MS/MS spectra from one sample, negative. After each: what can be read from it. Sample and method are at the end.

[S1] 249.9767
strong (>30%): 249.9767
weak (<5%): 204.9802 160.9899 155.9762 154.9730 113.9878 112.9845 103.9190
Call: Likely inorganic or metal-containing ion. Observed at 813 s. Energy setting: 30.

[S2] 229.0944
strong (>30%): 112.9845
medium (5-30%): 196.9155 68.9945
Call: Tentative composition C8H13N4O4-. Another ion of the same compound would help confirm this. Some main peaks are unassigned, so the spectrum may be mixed. The spectrum may be mixed. Observed at 812 s. Energy setting: 30.

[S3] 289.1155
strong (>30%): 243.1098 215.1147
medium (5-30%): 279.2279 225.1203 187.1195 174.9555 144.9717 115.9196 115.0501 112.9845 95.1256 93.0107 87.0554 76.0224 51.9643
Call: Tentative composition C10H17N4O6-. Class: Carboxylic acids and derivatives. Observed at 814 s. Energy setting: 30.
Peaks:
- 243.1098 = C9H15N4O4- (loss of CH2O2)
- 215.1147 = C8H15N4O3- (loss of C2H2O3)
- 187.1195 = C7H15N4O2-
- 87.0554 = C3H7N2O-

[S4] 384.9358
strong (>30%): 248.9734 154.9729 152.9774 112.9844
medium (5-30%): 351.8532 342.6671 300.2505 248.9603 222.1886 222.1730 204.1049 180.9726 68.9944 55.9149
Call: Likely inorganic or metal-containing ion. Observed at 810 s. Energy setting: 30.

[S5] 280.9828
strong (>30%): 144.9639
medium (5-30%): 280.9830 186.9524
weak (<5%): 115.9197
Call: Likely inorganic or metal-containing ion. The spectrum may be mixed. Observed at 812 s. Energy setting: 30.

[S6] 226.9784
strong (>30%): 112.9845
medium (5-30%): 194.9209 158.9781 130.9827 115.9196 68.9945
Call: Likely inorganic or metal-containing ion. This scan alone may not settle the call. Observed at 811 s. Energy setting: 30.

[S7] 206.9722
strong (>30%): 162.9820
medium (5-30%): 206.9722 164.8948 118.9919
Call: Likely inorganic or metal-containing ion. This scan alone may not settle the call. Observed at 813 s. Energy setting: 30.

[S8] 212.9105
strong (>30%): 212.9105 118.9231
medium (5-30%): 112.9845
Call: Likely inorganic or metal-containing ion. Observed at 814 s. Energy setting: 30.

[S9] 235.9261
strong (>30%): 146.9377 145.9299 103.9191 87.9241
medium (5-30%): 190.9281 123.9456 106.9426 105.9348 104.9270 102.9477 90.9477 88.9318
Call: Likely inorganic or metal-containing ion. Observed at 812 s. Energy setting: 30.

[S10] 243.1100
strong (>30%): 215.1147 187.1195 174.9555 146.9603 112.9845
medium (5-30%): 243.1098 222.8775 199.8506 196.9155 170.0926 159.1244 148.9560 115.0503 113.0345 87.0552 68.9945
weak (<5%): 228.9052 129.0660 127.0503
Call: Reads as magnesium adduct ion (MgC11H15N4O-). Observed at 815 s. Energy setting: 30.

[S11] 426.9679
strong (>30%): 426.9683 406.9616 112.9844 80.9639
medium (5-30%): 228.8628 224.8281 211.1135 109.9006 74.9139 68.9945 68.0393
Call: Likely inorganic or metal-containing ion. Observed at 815 s. Energy setting: 30.

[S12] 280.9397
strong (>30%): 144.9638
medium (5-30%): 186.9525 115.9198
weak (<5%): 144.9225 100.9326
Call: Likely inorganic or metal-containing ion. Observed at 815 s. Energy setting: 30.

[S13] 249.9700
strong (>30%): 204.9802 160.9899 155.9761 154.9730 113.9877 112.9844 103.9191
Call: Likely inorganic or metal-containing ion. The spectrum may be mixed. Observed at 810 s. Energy setting: 30.

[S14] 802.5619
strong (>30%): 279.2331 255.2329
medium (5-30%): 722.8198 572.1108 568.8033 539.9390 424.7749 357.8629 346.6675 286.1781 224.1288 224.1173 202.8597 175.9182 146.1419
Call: Tentatively the lipid PC 34:2 (C42H80NO8P, [M+HCOO]-). Observed at 814 s. Energy setting: 30.
Peaks:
- 286.1781 = C11H29NO5P-
- 279.2331 = C18H31O2-
- 255.2329 = C16H31O2-
- 224.1288 = C12H18NO3-

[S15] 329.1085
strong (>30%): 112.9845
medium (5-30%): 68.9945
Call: Tentative composition C10H16F3N4O5-. Another ion of the same compound would help confirm this. Observed at 815 s. Energy setting: 30.
Peaks:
- 112.9845 = C2F3O2-

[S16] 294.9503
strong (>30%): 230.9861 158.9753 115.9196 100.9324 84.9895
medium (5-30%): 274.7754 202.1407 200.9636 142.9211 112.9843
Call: Likely inorganic or metal-containing ion. Observed at 814 s. Energy setting: 30.

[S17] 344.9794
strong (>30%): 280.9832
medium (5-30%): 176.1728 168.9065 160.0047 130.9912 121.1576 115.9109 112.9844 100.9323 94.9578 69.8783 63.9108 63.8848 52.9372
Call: Likely inorganic or metal-containing ion. Observed at 810 s. Energy setting: 30.

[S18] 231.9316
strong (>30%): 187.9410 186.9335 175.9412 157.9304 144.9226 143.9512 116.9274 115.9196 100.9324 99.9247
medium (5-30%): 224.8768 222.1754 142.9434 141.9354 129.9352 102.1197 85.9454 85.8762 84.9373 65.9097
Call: Likely inorganic or metal-containing ion. Observed at 814 s. Energy setting: 30.

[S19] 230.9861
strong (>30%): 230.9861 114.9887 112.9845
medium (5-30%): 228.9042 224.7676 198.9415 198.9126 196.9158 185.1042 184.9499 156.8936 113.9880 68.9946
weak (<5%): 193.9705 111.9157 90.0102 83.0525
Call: Likely inorganic or metal-containing ion. Observed at 812 s. Energy setting: 30.

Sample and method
Instrument: Thermo Q Exactive HF-X Orbitrap
Run type: pooled QC
Method: reversed phase C30, polarity switching
Sample metadata: chromatography: Reversed phase; Thermo Accucore C30 (150 x 2.1 mm, 2.6 µm); sec fraction: QC Pool; material: Blood (plasma)
Study: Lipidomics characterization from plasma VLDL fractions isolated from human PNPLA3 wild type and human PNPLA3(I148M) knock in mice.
